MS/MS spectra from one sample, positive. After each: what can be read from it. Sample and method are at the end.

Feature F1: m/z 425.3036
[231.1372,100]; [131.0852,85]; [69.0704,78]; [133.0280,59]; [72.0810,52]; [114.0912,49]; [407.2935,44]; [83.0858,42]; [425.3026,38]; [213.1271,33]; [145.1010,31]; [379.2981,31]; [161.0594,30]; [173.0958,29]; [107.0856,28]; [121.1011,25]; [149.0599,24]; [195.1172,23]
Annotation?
Losses from the precursor: H2O to 407.2935, CH2O2 to 379.2981. Fragments with one fitting formula: 145.1010 C11H13+, 131.0852 C10H11+, 121.1011 C9H13+, 114.0912 C6H12NO+, 107.0856 C8H11+, 83.0858 C6H11+, 72.0810 C4H10N+, 69.0704 C5H9+. Retention 9.2 min.

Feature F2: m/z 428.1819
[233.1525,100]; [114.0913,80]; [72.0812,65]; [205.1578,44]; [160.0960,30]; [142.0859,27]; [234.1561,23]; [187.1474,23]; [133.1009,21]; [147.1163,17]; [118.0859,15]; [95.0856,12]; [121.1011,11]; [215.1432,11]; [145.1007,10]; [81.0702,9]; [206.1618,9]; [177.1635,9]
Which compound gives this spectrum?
Ion C22H31KNO5+, likely [M+K]+ of C22H31NO5; structure open. Another ion of the same compound would help confirm this. Retention 9.2 min.
Peak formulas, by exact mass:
- 233.1525 = C15H21O2+ (C7H10KNO3 lost)
- 215.1432 = C15H19O+
- 205.1578 = C14H21O+
- 187.1474 = C14H19+
- 177.1635 = C13H21+
- 160.0960 = C7H14NO3+
- 147.1163 = C11H15+
- 145.1007 = C11H13+
- 142.0859 = C7H12NO2+
- 133.1009 = C10H13+
- 121.1011 = C9H13+
- 118.0859 = C5H12NO2+
- 114.0913 = C6H12NO+
- 95.0856 = C7H11+
- 81.0702 = C6H9+
- 72.0812 = C4H10N+

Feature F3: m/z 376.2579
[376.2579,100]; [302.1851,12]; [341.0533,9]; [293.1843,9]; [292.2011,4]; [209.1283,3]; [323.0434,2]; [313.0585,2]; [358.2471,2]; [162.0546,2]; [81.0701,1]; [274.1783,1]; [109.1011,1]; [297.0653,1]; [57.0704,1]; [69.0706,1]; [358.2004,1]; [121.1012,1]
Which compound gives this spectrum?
Tentatively CC(C)(C)C(=O)Nc1cc(NC(=O)C(C)(C)C)cc(NC(=O)C(C)(C)C)c1 (C21H33N3O3, [M+H]+). Retention 9.2 min.
Peak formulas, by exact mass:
- 376.2579 = C21H34N3O3+ precursor
- 358.2471 = C21H32N3O2+ (H2O lost)
- 302.1851 = C17H24N3O2+ (C4H10O lost)
- 292.2011 = C16H26N3O2+ (C5H8O lost)
- 209.1283 = C11H17N2O2+ (C10H17NO lost)
- 162.0546 = C9H8NO2+
- 121.1012 = C9H13+
- 109.1011 = C8H13+
- 81.0701 = C6H9+
- 69.0706 = C5H9+
- 57.0704 = C4H9+
Structure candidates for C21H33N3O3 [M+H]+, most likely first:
- CC(C)(C)C(=O)Nc1cc(NC(=O)C(C)(C)C)cc(NC(=O)C(C)(C)C)c1 (63%)
- CC(C)(C)C(=O)Nc1ccc(NC(=O)C(C)(C)C)c(NC(=O)C(C)(C)C)c1 (3%)
- CC(C)CC(=O)Nc1cc(NC(=O)C(C)(C)C)cc(NC(=O)C(C)(C)C)c1 (3%)
- other (31%)

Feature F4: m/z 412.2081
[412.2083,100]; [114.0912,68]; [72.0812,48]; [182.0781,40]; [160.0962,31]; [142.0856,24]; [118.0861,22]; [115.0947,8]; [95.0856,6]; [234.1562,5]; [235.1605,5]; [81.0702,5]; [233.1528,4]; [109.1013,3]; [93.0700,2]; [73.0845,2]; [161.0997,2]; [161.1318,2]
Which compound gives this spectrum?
Ion C22H31NNaO5+, likely [M+Na]+ of C22H31NO5; structure open. Another ion of the same compound would help confirm this. Retention 9.2 min.
Peak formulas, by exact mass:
- 412.2083 = C22H31NNaO5+ precursor
- 233.1528 = C15H21O2+ (C7H10NNaO3 lost)
- 182.0781 = C7H13NNaO3+
- 160.0962 = C7H14NO3+
- 142.0856 = C7H12NO2+
- 118.0861 = C5H12NO2+
- 114.0912 = C6H12NO+
- 95.0856 = C7H11+
- 81.0702 = C6H9+
- 72.0812 = C4H10N+

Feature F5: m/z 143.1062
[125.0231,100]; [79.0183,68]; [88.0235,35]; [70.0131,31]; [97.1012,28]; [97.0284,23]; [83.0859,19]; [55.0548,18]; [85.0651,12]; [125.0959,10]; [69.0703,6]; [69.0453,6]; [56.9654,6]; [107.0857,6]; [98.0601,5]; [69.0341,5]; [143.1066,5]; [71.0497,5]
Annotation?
Ion C8H15O2+, likely [M+H]+ of C8H14O2; structure open. Some main peaks are unassigned, so the spectrum may be mixed. Retention 9.2 min.

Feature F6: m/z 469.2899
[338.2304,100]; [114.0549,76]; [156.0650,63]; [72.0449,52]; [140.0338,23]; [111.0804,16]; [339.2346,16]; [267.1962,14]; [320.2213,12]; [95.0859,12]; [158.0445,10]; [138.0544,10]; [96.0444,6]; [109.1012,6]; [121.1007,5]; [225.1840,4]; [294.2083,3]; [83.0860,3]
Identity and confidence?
Best ion formula, uncertain: C24H41N2O7+. Retention 9.2 min.
Peak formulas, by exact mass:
- 320.2213 = C19H30NO3+ (C5H11NO4 lost)
- 267.1962 = C16H27O3+
- 225.1840 = C14H25O2+
- 158.0445 = C6H8NO4+
- 156.0650 = C7H10NO3+
- 140.0338 = C6H6NO3+
- 138.0544 = C7H8NO2+
- 121.1007 = C9H13+
- 114.0549 = C5H8NO2+
- 111.0804 = C7H11O+
- 109.1012 = C8H13+
- 96.0444 = C5H6NO+
- 95.0859 = C7H11+
- 72.0449 = C3H6NO+

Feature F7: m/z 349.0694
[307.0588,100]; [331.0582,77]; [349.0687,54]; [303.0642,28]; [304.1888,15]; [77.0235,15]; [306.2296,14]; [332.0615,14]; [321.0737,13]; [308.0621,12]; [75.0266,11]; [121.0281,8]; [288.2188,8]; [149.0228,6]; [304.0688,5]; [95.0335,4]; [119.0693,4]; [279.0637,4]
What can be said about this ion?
Ion C20H13O6+, likely [M+H]+ of C20H12O6; structure open. Retention 9.2 min.

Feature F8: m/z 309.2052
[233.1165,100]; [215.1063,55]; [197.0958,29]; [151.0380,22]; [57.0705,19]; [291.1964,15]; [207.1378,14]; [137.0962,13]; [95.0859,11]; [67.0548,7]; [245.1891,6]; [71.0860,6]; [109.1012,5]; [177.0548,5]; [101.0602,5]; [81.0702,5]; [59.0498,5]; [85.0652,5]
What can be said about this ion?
Best ion formula, uncertain: C18H29O4+. Some main peaks are unassigned, so the spectrum may be mixed. Retention 9.3 min.

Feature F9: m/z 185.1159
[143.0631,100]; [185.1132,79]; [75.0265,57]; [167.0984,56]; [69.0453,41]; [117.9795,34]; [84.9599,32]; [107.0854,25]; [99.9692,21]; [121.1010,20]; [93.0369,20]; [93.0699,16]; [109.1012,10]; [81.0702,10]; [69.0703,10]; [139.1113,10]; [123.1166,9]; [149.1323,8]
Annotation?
Losses from the precursor: CH2O2 + H2O to 121.1010. Fragments with one fitting formula: 123.1166 C9H15+, 121.1010 C9H13+, 109.1012 C8H13+, 107.0854 C8H11+, 93.0699 C7H9+, 81.0702 C6H9+, 69.0703 C5H9+. Retention 9.3 min.

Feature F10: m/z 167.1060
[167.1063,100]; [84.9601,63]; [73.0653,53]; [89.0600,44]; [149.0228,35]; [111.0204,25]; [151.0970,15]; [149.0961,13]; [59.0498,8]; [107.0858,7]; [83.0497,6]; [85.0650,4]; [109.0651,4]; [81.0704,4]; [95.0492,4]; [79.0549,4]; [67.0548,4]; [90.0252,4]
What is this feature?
Best ion formula, uncertain: C10H15O2+. Retention 9.3 min.

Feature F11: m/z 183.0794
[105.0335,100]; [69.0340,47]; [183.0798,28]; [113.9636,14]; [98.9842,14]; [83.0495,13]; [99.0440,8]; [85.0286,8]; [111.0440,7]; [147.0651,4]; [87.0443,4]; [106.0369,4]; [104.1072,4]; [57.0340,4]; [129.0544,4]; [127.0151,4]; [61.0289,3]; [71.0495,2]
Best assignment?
Likely Benzophenone, O=C(c1ccccc1)c1ccccc1 (C13H10O, [M+H]+). Likely class: Benzene and substituted derivatives. Retention 9.3 min.
Peak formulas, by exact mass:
- 183.0798 = C13H11O+ precursor
- 105.0335 = C7H5O+ benzoyl
- 83.0495 = C5H7O+ (C8H4 lost)
- 69.0340 = C4H5O+ (C9H6 lost)
Structure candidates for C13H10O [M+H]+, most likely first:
- Benzophenone, O=C(c1ccccc1)c1ccccc1 (77%)
- 1-phenylhepta-3,5-diyn-1-one, CC#CC#CCC(=O)c1ccccc1 (4%)
- other (19%)

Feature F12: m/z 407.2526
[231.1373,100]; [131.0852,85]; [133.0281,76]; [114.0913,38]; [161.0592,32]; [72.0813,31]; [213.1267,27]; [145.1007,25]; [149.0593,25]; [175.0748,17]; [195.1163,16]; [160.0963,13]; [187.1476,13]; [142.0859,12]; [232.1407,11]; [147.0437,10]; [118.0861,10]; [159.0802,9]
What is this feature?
Tentatively Purpuride D, CC(=O)NC(C(=O)OC1CCC(C)(C)C2C=CC3=C(COC3=O)C12C)C(C)C (C22H31NO5, [M+NH4]+). Retention 9.3 min.
Peak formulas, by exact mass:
- 231.1373 = C15H19O2+ (C7H16N2O3 lost)
- 213.1267 = C15H17O+ (C7H18N2O4 lost)
- 195.1163 = C15H15+
- 187.1476 = C14H19+
- 175.0748 = C11H11O2+
- 161.0592 = C10H9O2+
- 160.0963 = C7H14NO3+
- 159.0802 = C11H11O+
- 149.0593 = C9H9O2+
- 147.0437 = C9H7O2+
- 145.1007 = C11H13+
- 142.0859 = C7H12NO2+
- 133.0281 = C8H5O2+
- 131.0852 = C10H11+
- 118.0861 = C5H12NO2+
- 114.0913 = C6H12NO+
- 72.0813 = C4H10N+
Structure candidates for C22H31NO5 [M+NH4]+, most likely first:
- Purpuride D, CC(=O)NC(C(=O)OC1CCC(C)(C)C2C=CC3=C(COC3=O)C12C)C(C)C (67%)
- other (33%)

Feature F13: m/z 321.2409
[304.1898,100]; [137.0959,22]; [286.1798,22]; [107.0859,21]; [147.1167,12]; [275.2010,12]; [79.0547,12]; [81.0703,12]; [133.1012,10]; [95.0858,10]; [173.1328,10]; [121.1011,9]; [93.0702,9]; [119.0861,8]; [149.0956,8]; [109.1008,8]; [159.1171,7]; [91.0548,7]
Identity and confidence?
Ion C20H33O3+, likely [M+H]+ of C20H32O3; structure open. Some main peaks are unassigned, so the spectrum may be mixed. Retention 9.3 min.

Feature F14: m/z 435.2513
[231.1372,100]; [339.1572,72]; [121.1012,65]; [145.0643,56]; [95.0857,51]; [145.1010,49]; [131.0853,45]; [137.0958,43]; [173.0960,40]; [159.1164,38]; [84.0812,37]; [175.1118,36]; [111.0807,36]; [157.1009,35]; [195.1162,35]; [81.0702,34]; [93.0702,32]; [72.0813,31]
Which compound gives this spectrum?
Tentative formulas, best first: C20H39N2O6S+ (100% of fragment height). Fragments with one fitting formula: 159.1164 C12H15+, 157.1009 C12H13+, 145.1010 C11H13+, 137.0958 C9H13O+, 131.0853 C10H11+, 121.1012 C9H13+, 111.0807 C7H11O+, 95.0857 C7H11+, 93.0702 C7H9+, 84.0812 C5H10N+, 81.0702 C6H9+, 72.0813 C4H10N+. Retention 9.3 min.

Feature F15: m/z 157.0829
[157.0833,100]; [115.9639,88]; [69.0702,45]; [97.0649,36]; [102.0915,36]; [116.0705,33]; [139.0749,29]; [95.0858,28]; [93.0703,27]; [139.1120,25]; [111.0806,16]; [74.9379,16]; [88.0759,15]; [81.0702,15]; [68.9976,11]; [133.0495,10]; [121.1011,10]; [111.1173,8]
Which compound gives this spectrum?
Best ion formula, uncertain: C6H14NaO3+. Another ion of the same compound would help confirm this. Some main peaks are unassigned, so the spectrum may be mixed. Retention 9.3 min.

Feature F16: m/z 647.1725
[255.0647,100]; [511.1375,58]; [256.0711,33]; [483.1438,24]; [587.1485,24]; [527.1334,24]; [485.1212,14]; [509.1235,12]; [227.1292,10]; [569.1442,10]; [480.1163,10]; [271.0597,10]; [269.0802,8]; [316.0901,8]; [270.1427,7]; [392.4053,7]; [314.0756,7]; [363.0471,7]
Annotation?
Best ion formula, uncertain: C34H31O13+. Retention 9.3 min.
Peak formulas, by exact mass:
- 569.1442 = C32H25O10+ (C2H6O3 lost)
- 527.1334 = C30H23O9+ (C4H8O4 lost)
- 511.1375 = C30H23O8+ (C4H8O5 lost)
- 509.1235 = C30H21O8+ (C4H10O5 lost)
- 485.1212 = C28H21O8+ (C6H10O5 lost)
- 483.1438 = C29H23O7+ (C5H8O6 lost)
- 271.0597 = C15H11O5+
- 269.0802 = C16H13O4+
- 255.0647 = C15H11O4+

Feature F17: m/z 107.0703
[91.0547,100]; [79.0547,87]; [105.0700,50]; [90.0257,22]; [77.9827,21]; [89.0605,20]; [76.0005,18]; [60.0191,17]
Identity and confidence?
Ion C4H11O3+, likely [M+H]+ of C4H10O3; structure open. Some main peaks are unassigned, so the spectrum may be mixed. Retention 9.3 min.

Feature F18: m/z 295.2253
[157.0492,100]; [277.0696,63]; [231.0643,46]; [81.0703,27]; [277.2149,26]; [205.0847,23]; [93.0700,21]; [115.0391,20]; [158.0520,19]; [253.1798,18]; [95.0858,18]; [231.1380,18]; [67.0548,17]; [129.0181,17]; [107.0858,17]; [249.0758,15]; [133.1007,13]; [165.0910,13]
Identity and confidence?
Ion formula C18H31O3+; adduct and structure open. Some main peaks are unassigned, so the spectrum may be mixed. Retention 9.3 min.

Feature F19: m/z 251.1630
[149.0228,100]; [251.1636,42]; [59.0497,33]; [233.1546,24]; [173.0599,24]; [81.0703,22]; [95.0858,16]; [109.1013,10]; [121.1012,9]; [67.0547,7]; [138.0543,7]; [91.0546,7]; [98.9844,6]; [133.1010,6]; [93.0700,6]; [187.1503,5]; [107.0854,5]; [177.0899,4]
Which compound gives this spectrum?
Ion C15H23O3+, likely [M+H]+ of C15H22O3; structure open. Retention 9.4 min.

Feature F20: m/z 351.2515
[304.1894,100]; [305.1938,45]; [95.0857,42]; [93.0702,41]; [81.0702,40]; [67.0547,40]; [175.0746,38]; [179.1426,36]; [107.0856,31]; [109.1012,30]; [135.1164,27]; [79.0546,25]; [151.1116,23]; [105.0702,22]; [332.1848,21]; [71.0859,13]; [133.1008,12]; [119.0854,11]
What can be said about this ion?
Ion C21H35O4+, likely [M+H]+ of C21H34O4; structure open. Retention 9.4 min.
Peak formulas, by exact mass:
- 179.1426 = C12H19O+ (C9H16O3 lost)
- 175.0746 = C11H11O2+ (C10H24O2 lost)
- 151.1116 = C10H15O+
- 135.1164 = C10H15+
- 133.1008 = C10H13+
- 119.0854 = C9H11+
- 109.1012 = C8H13+
- 107.0856 = C8H11+
- 105.0702 = C8H9+
- 95.0857 = C7H11+
- 93.0702 = C7H9+
- 81.0702 = C6H9+
- 79.0546 = C6H7+
- 71.0859 = C5H11+
- 67.0547 = C5H7+

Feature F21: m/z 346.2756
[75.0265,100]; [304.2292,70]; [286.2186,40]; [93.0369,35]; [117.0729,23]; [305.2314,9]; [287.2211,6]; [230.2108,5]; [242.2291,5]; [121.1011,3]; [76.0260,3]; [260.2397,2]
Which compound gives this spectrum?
Tentative formulas, best first: C19H40NO2S+ (80% of fragment height). Losses from the precursor: C3H6 to 304.2292. Retention 9.4 min.

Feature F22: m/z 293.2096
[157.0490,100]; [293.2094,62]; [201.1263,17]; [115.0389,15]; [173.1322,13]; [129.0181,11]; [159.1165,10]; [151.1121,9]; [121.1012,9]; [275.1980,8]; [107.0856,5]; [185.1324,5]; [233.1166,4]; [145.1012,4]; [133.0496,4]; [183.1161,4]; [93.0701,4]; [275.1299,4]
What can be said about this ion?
Ion formula C18H29O3+; adduct and structure open. This scan alone may not settle the call. Some main peaks are unassigned, so the spectrum may be mixed. Retention 9.4 min.

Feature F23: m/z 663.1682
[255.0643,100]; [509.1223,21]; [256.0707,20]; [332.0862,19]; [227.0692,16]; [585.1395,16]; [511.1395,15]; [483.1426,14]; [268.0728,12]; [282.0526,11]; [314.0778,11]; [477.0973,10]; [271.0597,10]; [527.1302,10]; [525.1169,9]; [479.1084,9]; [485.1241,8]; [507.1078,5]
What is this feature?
Best ion formula, uncertain: C34H31O14+. Retention 9.4 min.
Peak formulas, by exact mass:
- 585.1395 = C32H25O11+ (C2H6O3 lost)
- 525.1169 = C30H21O9+ (C4H10O5 lost)
- 511.1395 = C30H23O8+ (C4H8O6 lost)
- 509.1223 = C30H21O8+ (C4H10O6 lost)
- 485.1241 = C28H21O8+ (C6H10O6 lost)
- 483.1426 = C29H23O7+ (C5H8O7 lost)
- 314.0778 = C17H14O6+•
- 282.0526 = C16H10O5+•
- 271.0597 = C15H11O5+
- 268.0728 = C16H12O4+•
- 255.0643 = C15H11O4+
- 227.0692 = C14H11O3+
Structure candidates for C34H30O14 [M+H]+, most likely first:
- Viriditoxin, COC(=O)CC1Cc2cc3c(-c4c(OC)cc(O)c5c(O)c6c(cc45)CC(CC(=O)OC)OC6=O)c(OC)cc(O)c3c(O)c2C(=O)O1 (22%)
- other (78%)

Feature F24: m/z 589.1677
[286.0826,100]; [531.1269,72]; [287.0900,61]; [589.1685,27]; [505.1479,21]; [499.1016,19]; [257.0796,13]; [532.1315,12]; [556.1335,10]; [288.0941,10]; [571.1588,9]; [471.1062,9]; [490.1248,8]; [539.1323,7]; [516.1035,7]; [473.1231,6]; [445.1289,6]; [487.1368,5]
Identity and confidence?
[M+H]+ of C32H28O11; a weak lead is 2-hydroxydihydronigerone, COc1cc(OC)c2c(O)c3c(c(-c4c5cc(OC)cc(OC)c5c(O)c5c(=O)cc(C)oc45)c2c1)OC(C)(O)CC3=O or something close to it. Likely class: Naphthopyrans. Retention 9.4 min.
Peak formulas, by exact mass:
- 589.1685 = C32H29O11+ precursor
- 571.1588 = C32H27O10+ (H2O lost)
- 556.1335 = C31H24O10+•
- 539.1323 = C31H23O9+ (CH6O2 lost)
- 531.1269 = C29H23O10+ (C3H6O lost)
- 505.1479 = C28H25O9+ (C4H4O2 lost)
- 499.1016 = C28H19O9+ (C4H10O2 lost)
- 487.1368 = C28H23O8+ (C4H6O3 lost)
- 473.1231 = C27H21O8+ (C5H8O3 lost)
- 471.1062 = C27H19O8+ (C5H10O3 lost)
- 445.1289 = C26H21O7+ (C6H8O4 lost)
- 287.0900 = C16H15O5+
- 286.0826 = C16H14O5+•
- 257.0796 = C15H13O4+
Structure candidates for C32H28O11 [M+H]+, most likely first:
- Aurasperone E, COc1cc(OC)c2c(O)c3c(=O)cc(C)oc3c(-c3c(OC)cc4cc5c(c(O)c4c3OC)C(=O)CC(C)(O)O5)c2c1 (7%)
- Rubasperone F, COc1cc(OC)c2c(O)c3c(=O)cc(C)oc3c(-c3c(OC)cc(OC)c4c(O)c5c(cc34)OC(C)(O)CC5=O)c2c1 (4%)
- 2-hydroxydihydronigerone, COc1cc(OC)c2c(O)c3c(c(-c4c5cc(OC)cc(OC)c5c(O)c5c(=O)cc(C)oc45)c2c1)OC(C)(O)CC3=O (3%)
- other (86%)

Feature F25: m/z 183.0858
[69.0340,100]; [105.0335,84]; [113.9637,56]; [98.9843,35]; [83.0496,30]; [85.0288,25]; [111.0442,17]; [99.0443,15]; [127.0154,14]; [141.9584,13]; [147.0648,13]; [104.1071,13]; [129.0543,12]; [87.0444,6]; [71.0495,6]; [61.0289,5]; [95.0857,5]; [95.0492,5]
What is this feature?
[M+H]+ of C6H14O6; a weak lead is Mannitol, OCC(O)C(O)C(O)C(O)CO or something close to it. Retention 9.4 min.

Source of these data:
Organisms in the study include: Bacteria, Fungi
MS platform: Q Exactive Plus
Study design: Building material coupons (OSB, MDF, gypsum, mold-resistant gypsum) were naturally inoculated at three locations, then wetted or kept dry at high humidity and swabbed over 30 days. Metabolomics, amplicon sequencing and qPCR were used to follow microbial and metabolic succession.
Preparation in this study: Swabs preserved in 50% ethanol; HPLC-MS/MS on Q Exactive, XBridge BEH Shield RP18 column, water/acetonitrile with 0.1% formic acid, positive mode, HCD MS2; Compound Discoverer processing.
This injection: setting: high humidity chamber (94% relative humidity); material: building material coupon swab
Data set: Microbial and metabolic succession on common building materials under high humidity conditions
Tags: metabolomics, built environment
